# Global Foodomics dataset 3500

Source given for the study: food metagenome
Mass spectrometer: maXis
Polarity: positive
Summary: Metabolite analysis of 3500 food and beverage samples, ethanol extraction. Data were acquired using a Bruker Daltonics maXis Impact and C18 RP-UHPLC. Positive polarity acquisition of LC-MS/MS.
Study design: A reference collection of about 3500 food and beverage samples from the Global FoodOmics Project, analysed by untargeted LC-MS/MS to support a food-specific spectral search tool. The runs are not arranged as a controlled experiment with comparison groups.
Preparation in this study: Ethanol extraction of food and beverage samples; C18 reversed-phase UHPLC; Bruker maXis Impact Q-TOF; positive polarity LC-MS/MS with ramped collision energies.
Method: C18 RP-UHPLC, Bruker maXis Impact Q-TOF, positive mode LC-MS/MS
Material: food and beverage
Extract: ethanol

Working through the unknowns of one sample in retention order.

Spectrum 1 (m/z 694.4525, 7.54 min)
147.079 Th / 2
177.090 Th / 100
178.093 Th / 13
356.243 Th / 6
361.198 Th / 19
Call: [2M+NH4]+ of C19H30O5, probably Piperonyl butoxide, CCCCOCCOCCOCc1cc2c(cc1CCC)OCO2. Likely class: Benzodioxoles. This ion alone may not settle the call. Estimated probability 0.84.
Peak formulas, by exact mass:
361.198 C21H29O5+
356.243 C19H34NO5+
177.090 C11H13O2+ (piece *Cc1cc2c(cc1CCC)OCO2)

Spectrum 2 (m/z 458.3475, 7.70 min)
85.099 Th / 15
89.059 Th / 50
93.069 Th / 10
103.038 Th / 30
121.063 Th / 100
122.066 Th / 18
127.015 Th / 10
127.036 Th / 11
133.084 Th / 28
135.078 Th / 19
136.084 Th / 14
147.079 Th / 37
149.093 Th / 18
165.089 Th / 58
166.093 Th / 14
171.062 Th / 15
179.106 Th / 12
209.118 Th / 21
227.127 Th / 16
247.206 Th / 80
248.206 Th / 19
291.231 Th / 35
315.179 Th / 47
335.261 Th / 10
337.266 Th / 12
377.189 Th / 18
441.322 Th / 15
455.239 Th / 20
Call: Ion formula C25H48NO6+; adduct and structure open. This scan alone may not settle the call. Estimated probability 0.92.
Peak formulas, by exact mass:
315.179 C16H27O6+
247.206 C17H27O+
227.127 C12H19O4+
179.106 C11H15O2+
171.062 C8H11O4+
165.089 C10H13O2+
149.093 C10H13O+
147.079 C10H11O+
135.078 C9H11O+
127.036 C6H7O3+
121.063 C8H9O+
103.038 C4H7O3+
93.069 C7H9+
85.099 C6H13+

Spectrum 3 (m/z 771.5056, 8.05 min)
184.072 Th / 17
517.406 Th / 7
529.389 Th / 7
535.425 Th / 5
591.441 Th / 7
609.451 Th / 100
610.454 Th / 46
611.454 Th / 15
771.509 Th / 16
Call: Ion formula probably C40H77NaO10P+. This ion alone may not settle the call.

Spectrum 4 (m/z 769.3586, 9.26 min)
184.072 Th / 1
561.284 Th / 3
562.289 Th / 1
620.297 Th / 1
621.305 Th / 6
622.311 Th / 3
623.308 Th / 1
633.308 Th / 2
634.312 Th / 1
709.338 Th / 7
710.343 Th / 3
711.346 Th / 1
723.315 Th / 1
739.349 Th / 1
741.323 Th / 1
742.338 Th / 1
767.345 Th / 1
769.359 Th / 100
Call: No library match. No confident formula. Losses from the precursor: C2H4 to 741.323, C2H4O2 to 709.338.

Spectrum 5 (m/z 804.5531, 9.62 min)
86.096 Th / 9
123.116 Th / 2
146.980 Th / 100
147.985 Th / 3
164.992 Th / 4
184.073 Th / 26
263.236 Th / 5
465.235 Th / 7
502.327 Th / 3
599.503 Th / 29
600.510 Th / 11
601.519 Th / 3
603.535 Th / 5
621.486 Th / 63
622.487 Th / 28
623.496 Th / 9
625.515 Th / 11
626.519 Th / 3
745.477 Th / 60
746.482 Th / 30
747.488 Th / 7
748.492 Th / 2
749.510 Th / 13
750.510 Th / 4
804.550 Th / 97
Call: Ion formula probably C44H80NNaO8P+. Likely class: Glycerophospholipids. Estimated probability 0.77.
Peak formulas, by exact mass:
804.550 precursor
745.477 C41H71NaO8P+
263.236 C18H31O+
146.980 C2H5NaO4P+
86.096 C5H12N+
